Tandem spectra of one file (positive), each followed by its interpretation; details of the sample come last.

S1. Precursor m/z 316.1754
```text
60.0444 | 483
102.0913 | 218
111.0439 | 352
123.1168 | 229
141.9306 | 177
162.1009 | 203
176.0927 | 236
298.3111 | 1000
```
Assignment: Composition C15H26NO6+; not identified further. This scan alone may not settle the call. The spectrum may be mixed. RT 205 s. Energy setting: 30.

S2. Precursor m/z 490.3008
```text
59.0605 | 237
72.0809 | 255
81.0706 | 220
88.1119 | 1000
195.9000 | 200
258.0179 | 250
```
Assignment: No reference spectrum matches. Formula: undetermined. By mass alone: 88.1119 C5H14N+, 72.0809 C4H10N+, 59.0605 C2H7N2+. The spectrum may be mixed. RT 206 s. Energy setting: 30.

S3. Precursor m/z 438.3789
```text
53.9037 | 145
57.0700 | 177 [C4H9+]
86.1135 | 136
89.0594 | 1000
101.0593 | 153 [C5H9O2+]
109.1008 | 171 [C8H13+]
133.0858 | 660
211.9288 | 153
239.1490 | 507 [C10H23O6+]
379.2817 | 518
```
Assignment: Ion formula probably C23H52NO6+. The spectrum may be mixed. RT 206 s. Energy setting: 30.
Possible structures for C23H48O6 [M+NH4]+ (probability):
  2-[2-[2-[2-(2-tridecoxyethoxy)ethoxy]ethoxy]ethoxy]ethanol, CCCCCCCCCCCCCOCCOCCOCCOCCOCCO: 16%
  none of these: 84%

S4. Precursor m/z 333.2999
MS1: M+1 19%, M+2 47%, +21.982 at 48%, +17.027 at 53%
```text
57.0699 | 606 [C4H9+]
71.0855 | 1000 [C5H11+]
85.1010 | 327 [C6H13+]
89.0598 | 607
97.0647 | 761 [C6H9O+]
101.0595 | 344 [C5H9O2+]
113.0603 | 383 [C6H9O2+]
149.0599 | 360
```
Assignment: Tentatively 2-[2-(2-tridecoxyethoxy)ethoxy]ethanol, CCCCCCCCCCCCCOCCOCCOCCO or a related isomer (C19H40O4, [M+H]+). RT 207 s. Energy setting: 30.
Possible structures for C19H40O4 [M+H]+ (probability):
  2-[2-(2-tridecoxyethoxy)ethoxy]ethanol, CCCCCCCCCCCCCOCCOCCOCCO: 60%
  none of these: 40%

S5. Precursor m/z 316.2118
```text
60.0442 | 750 [C2H6NO+]
84.9643 | 302
111.0440 | 580 [C6H7O2+]
216.1229 | 350 [C10H18NO4+]
298.3098 | 1000
316.2106 | 296 [C16H30NO5+ precursor]
```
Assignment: Composition C16H30NO5+; not identified further. This scan alone may not settle the call. The spectrum may be mixed. RT 207 s. Energy setting: 30.

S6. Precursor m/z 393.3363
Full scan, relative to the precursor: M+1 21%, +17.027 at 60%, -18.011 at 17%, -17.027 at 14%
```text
58.9722 | 292
66.9040 | 322
67.9944 | 302
71.0857 | 422 [C5H11+]
85.1006 | 381 [C6H13+]
89.0597 | 750
95.0853 | 293 [C7H11+]
109.1010 | 368 [C8H13+]
111.0815 | 339
123.0816 | 311
133.0860 | 769
195.1234 | 1000
```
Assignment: Ion formula probably C25H45O3+. This scan alone may not settle the call. RT 207 s. Energy setting: 30.

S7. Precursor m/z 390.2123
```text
69.0698 | 296 [C5H9+]
88.1119 | 1000
88.9615 | 304
109.0652 | 338 [C7H9O+]
111.0443 | 382 [C6H7O2+]
123.0812 | 374 [C8H11O+]
169.0862 | 441 [C9H13O3+]
211.9888 | 330
219.1404 | 321
254.7545 | 306
```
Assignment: Ion formula probably C18H32NO8+. This scan alone may not settle the call. The spectrum may be mixed. RT 207 s. Energy setting: 30.

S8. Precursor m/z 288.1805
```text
88.0757 | 477 [C4H10NO+]
106.0860 | 1000 [C4H12NO2+]
227.2010 | 320
270.2794 | 232
```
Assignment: Composition C14H26NO5+; not identified further. This scan alone may not settle the call. The spectrum may be mixed. RT 207 s. Energy setting: 30.

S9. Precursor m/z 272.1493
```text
74.1083 | 397
111.0014 | 419
111.0438 | 567 [C6H7O2+]
167.1067 | 1000 [C10H15O2+]
255.1226 | 688 [C13H19O5+]
```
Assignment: Ion formula probably C13H22NO5+. The spectrum may be mixed. RT 207 s. Energy setting: 30.

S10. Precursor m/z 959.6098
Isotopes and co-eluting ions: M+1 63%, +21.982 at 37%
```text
184.0740 | 410 [C5H15NO4P+]
302.9460 | 143
339.2909 | 1000
462.2975 | 233 [C23H45NO6P+]
480.3131 | 217
522.2450 | 139
610.0244 | 131
```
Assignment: Tentatively the lipid LPE 18:1 (C23H46NO7P, [2M+H]+). Another ion of the same compound would help confirm this. RT 207 s. Energy setting: 30.

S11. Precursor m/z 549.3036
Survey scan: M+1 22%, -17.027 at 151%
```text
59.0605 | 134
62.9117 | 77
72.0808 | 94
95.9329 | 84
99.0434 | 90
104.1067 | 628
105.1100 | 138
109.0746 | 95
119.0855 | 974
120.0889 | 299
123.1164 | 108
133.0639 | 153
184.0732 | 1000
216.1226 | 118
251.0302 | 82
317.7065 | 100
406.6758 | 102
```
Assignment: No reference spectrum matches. Tentative formulas, best first: C24H46N4O8P+ (71% of fragment height). By mass alone: 123.1164 C9H15+, 119.0855 C9H11+, 104.1067 C5H14NO+, 72.0808 C4H10N+, 59.0605 C2H7N2+. RT 207 s. Energy setting: 30.

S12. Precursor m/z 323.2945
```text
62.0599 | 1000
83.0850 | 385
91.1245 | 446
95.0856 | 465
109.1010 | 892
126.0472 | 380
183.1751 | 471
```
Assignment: Ion formula probably C21H39O2+. The spectrum may be mixed. RT 207 s. Energy setting: 30.

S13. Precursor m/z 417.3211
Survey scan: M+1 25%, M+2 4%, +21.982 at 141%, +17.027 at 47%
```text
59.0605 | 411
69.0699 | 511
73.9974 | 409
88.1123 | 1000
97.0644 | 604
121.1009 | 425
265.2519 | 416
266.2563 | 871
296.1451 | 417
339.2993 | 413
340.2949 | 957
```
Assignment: Ion formula probably C23H45O6+. This scan alone may not settle the call. Much of the strong signal is not assigned to this ion. RT 207 s. Energy setting: 30.

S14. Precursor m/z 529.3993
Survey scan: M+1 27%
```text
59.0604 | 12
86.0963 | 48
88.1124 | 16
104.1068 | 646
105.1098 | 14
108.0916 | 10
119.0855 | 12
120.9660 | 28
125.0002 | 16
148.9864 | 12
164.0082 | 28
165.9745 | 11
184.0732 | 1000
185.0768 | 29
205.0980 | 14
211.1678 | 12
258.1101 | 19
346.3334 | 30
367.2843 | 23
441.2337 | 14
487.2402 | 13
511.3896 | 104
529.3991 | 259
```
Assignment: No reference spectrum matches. Tentative formulas, best first: C32H53N2O4+ (67% of fragment height). Top candidate: [M+H]+ of C32H52N2O4. Under C32H53N2O4+: assigned ions: 511.3896 C32H51N2O3+, 104.1068 C5H14NO+, 86.0963 C5H12N+. RT 208 s. Energy setting: 30.

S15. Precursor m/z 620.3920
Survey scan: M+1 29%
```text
86.0962 | 23
88.1120 | 24
184.0732 | 1000 [C5H15NO4P+]
185.0760 | 14
216.1231 | 14
582.3854 | 24
620.3854 | 40 [C31H59NO9P+ precursor]
```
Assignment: Ion formula probably C31H59NO9P+. RT 208 s. Energy setting: 30.

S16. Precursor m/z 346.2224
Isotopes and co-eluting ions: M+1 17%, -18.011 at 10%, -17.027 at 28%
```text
88.1120 | 563 [C5H14N+]
97.0646 | 1000 [C6H9O+]
163.9148 | 442
```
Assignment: Ion formula probably C17H32NO6+. RT 208 s. Energy setting: 30.

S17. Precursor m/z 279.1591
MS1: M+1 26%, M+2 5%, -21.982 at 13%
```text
57.0699 | 35
149.0231 | 1000 [C8H5O3+]
```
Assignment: Composition C16H23O4+; not identified further. Likely class: Benzene and substituted derivatives. This scan alone may not settle the call. RT 208 s. Energy setting: 30.
Possible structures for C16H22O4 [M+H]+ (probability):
  Dibutyl phthalate, CCCCOC(=O)c1ccccc1C(=O)OCCCC: 29%
  Diisobutyl phthalate, CC(C)COC(=O)c1ccccc1C(=O)OCC(C)C: 5%
  none of these: 66%

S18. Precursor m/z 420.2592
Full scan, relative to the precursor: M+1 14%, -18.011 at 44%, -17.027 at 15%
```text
88.1117 | 1000 [C5H14N+]
97.0649 | 854 [C6H9O+]
109.1008 | 939 [C8H13+]
115.0761 | 842 [C6H11O2+]
171.1374 | 975 [C10H19O2+]
```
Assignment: Ion formula probably C20H38NO8+. RT 208 s. Energy setting: 30.

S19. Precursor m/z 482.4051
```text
88.1123 | 178
89.0595 | 1000
97.0651 | 220 [C6H9O+]
133.0857 | 969
177.1123 | 321
283.1754 | 557 [C12H27O7+]
314.1800 | 160
339.2906 | 259
341.2959 | 735
```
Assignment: Tentatively CCCCCCCCCCCCCOCCOCCOCCOCCOCCOCCO or a related isomer (C25H52O7, [M+NH4]+). The spectrum may be mixed. RT 208 s. Energy setting: 30.
Possible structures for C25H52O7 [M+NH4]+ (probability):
  CCCCCCCCCCCCCOCCOCCOCCOCCOCCOCCO: 30%
  CCCCCCCCCCCC(C)OCCOCCOCCOCCOCCOCCO (in silico): 7%
  none of these: 63%

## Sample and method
Source: Caenorhabditis elegans
Mass spectrometer: Thermo Orbitrap ID-X Tribrid
Sample: time: day 1 adult; material: whole worms (day 1 adults); medium: NGM plates with OP50, 51 mM NaCl; genotype: wild type; method: positive mode lipidomics, C18; sample source: C.Elegans tissue
Title: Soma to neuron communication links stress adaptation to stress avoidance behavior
